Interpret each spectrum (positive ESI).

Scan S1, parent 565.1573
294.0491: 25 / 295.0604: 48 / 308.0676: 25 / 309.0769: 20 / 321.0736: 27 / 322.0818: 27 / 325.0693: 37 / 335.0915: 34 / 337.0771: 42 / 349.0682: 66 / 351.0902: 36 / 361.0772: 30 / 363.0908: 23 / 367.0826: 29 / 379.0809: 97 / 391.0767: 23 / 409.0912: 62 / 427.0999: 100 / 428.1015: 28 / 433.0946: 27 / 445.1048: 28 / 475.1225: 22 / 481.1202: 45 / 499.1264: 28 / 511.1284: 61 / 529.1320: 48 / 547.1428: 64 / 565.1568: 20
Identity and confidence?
[M+H]+ of C26H28O14; probably Isoschaftoside, O=c1cc(-c2ccc(O)cc2)oc2c(C3OC(CO)C(O)C(O)C3O)c(O)c(C3OCC(O)C(O)C3O)c(O)c12 or a near isomer. Likely class: Flavonoids. Confidence 0.89. It comes off at 93 s.
Peaks: 565.1568 precursor | 547.1428 C26H27O13+ (H2O lost) | 529.1320 C26H25O12+ (2 H2O lost) | 511.1284 C26H23O11+ (3 H2O lost) | 499.1264 C25H23O11+ (CH6O3 lost) | 475.1225 C23H23O11+ (C3H6O3 lost) | 427.0999 C22H19O9+ | 367.0826 C20H15O7+ | 363.0908 C14H19O11+ | 361.0772 C14H17O11+ | 337.0771 C12H17O11+ | 335.0915 C20H15O5+ | 325.0693 C18H13O6+ | 321.0736 C19H13O5+ | 309.0769 C18H13O5+ | 295.0604 C17H11O5+
Possible structures for C26H28O14 [M+H]+ (probability): Isoschaftoside, O=c1cc(-c2ccc(O)cc2)oc2c(C3OC(CO)C(O)C(O)C3O)c(O)c(C3OCC(O)C(O)C3O)c(O)c12: 29% | Schaftoside, O=c1cc(-c2ccc(O)cc2)oc2c(C3OCC(O)C(O)C3O)c(O)c(C3OC(CO)C(O)C(O)C3O)c(O)c12: 27% | Apigenin 6-C-glucoside 8-C-arabinoside, O=c1cc(-c2ccc(O)cc2)oc2c(C3OC(CO)C(O)C3O)c(O)c(C3OC(CO)C(O)C(O)C3O)c(O)c12: 4% | O=c1c(C2OCC(O)C(O)C2O)c(-c2ccc(O)cc2)oc2cc(O)c(C3OC(CO)C(O)C(O)C3O)c(O)c12: 3% | other: 37%

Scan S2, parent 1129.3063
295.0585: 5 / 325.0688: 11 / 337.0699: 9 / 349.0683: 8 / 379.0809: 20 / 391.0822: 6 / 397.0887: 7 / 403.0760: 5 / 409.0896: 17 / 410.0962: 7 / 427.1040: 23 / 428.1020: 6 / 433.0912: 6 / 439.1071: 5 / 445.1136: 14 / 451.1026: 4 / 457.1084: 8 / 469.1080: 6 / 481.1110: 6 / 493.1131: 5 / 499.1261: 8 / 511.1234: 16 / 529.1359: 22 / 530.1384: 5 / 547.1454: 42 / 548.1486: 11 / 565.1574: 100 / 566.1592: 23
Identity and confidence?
The ion is C52H57O28+. Some main peaks are unassigned, so the spectrum may be mixed. It comes off at 114 s.

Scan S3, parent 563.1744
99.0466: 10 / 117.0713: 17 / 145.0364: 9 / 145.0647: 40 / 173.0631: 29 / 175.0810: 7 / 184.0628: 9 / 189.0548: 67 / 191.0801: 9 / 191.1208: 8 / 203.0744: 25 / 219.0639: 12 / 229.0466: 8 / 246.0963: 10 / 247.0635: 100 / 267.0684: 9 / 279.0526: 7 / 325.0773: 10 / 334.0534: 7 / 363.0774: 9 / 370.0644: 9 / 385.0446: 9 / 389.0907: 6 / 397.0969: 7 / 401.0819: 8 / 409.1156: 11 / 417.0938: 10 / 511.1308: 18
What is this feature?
[M+H]+ of C27H30O13; a weak lead is COc1cc(C2c3cc4c(c(OC5OC(CO)C(O)C(O)C5O)c3CC3COC(=O)C32)OCO4)cc(OC)c1O or something close to it. Likely class: Lignan glycosides. Confidence 0.56. It comes off at 138 s.
Peaks: 417.0938 C24H17O7+ | 409.1156 C19H21O10+ | 397.0969 C14H21O13+ | 389.0907 C19H17O9+ | 385.0446 C15H13O12+ | 325.0773 C11H17O11+ | 247.0635 C6H15O10+ | 219.0639 C12H11O4+ | 189.0548 C11H9O3+ | 145.0647 C10H9O+ | 117.0713 C9H9+
Possible structures for C27H30O13 [M+H]+ (probability): COc1cc(C2c3cc4c(c(OC5OC(CO)C(O)C(O)C5O)c3CC3COC(=O)C32)OCO4)cc(OC)c1O: 37% | other: 63%

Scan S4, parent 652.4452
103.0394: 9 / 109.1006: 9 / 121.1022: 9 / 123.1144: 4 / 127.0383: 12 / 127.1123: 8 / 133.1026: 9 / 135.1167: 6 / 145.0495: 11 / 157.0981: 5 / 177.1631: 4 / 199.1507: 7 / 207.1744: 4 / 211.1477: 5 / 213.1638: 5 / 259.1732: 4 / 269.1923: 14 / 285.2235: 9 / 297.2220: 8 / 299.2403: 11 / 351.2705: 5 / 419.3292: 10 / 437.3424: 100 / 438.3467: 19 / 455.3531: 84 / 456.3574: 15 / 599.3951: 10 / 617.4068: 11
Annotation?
C36H62NO9+; most likely C36H58O9 as [M+NH4]+. No structure assigned. Confidence 0.84. It comes off at 201 s.
Peaks: 617.4068 C36H57O8+ (H2O + NH3 lost) | 599.3951 C36H55O7+ (2 H2O + NH3 lost) | 455.3531 C30H47O3+ | 437.3424 C23H49O7+ | 299.2403 C21H31O+ | 297.2220 C21H29O+ | 285.2235 C20H29O+ | 269.1923 C19H25O+ | 213.1638 C16H21+ | 211.1477 C16H19+ | 207.1744 C14H23O+ | 177.1631 C13H21+ | 145.0495 C6H9O4+ | 135.1167 C10H15+ | 133.1026 C10H13+ | 127.1123 C8H15O+ | 127.0383 C6H7O3+ | 121.1022 C9H13+ | 109.1006 C8H13+ | 103.0394 C4H7O3+
Possible structures for C36H58O9 [M+NH4]+ (probability): CC(CCC(O)C(C)(C)O)C1CCC2(C)C3=C(CC(O)C12C)C1(C)CC(OC(=O)CC(C)(O)CC(=O)O)C(=O)C(C)(C)C1CC3 (in silico): 10% | other: 90%

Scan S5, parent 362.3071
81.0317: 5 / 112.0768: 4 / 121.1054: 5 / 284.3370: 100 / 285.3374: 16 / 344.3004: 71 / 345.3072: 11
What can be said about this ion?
Tentative composition C23H40NO2+. This scan alone may not settle the call. Some main peaks are unassigned, so the spectrum may be mixed. It comes off at 253 s.

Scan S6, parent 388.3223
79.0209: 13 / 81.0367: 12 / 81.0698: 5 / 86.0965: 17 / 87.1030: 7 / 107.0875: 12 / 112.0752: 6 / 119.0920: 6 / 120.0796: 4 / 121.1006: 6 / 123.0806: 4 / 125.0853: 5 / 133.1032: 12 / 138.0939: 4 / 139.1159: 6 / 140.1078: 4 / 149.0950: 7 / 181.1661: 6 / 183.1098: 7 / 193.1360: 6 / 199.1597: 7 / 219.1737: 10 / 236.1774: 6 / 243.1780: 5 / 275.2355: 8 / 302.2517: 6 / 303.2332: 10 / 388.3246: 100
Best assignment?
Tentative composition C25H42NO2+. This scan alone may not settle the call. Confidence 0.76. It comes off at 309 s.
Peaks: 388.3246 precursor | 303.2332 C20H31O2+ (C5H11N lost) | 275.2355 C19H31O+ | 219.1737 C15H23O+ | 149.0950 C10H13O+ | 140.1078 C8H14NO+ | 123.0806 C8H11O+ | 121.1006 C9H13+ | 120.0796 C8H10N+ | 112.0752 C6H10NO+ | 86.0965 C5H12N+ | 81.0698 C6H9+

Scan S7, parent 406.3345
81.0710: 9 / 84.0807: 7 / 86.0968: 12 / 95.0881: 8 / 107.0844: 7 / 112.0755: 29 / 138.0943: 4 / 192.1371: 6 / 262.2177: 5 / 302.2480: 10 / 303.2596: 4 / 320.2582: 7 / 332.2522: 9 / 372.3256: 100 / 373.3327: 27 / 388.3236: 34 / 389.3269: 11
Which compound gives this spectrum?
Tentative composition C25H44NO3+. It comes off at 312 s.

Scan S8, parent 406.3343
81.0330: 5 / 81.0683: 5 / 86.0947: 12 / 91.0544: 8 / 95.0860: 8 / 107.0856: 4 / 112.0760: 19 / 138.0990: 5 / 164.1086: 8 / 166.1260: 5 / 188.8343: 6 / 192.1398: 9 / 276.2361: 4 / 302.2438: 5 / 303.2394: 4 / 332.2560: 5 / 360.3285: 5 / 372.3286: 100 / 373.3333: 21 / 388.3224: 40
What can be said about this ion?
Tentative composition C25H44NO3+. It comes off at 332 s.

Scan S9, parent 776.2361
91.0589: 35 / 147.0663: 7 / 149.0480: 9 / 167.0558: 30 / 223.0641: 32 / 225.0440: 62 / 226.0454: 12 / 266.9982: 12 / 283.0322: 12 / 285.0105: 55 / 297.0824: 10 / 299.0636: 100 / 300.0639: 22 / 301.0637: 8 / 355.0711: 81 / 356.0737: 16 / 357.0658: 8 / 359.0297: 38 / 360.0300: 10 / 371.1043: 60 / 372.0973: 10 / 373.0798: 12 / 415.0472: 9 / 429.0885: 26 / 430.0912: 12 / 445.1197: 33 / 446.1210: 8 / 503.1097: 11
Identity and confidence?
Likely siloxane background ion. This scan alone may not settle the call. Confidence 0.92. It comes off at 342 s.

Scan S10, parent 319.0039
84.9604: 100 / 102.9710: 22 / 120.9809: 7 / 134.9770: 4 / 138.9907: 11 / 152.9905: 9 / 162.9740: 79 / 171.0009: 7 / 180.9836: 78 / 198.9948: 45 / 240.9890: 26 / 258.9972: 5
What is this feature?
Likely inorganic or metal-containing ion. Confidence 0.80. It comes off at 475 s.

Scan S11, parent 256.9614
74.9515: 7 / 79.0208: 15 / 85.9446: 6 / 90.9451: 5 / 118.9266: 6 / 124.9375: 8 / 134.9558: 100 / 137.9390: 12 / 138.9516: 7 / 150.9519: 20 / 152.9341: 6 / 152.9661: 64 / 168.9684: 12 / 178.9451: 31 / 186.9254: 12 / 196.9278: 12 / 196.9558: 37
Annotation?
Likely inorganic or metal-containing ion. Confidence 0.80. It comes off at 477 s.

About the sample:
MS platform: Maxis II HD Bruker q-TOF
Preparation in this study: Pooled pure compounds per plate column, analysed by LC-ESI-MS/MS on a Maxis II HD Bruker q-TOF in positive mode with one LC method.
Run details: material: (5R)-5-hydroxy-1-(4-hydroxy-3-methoxyphenyl)tetradecan-3-one; run type: standard
Dataset: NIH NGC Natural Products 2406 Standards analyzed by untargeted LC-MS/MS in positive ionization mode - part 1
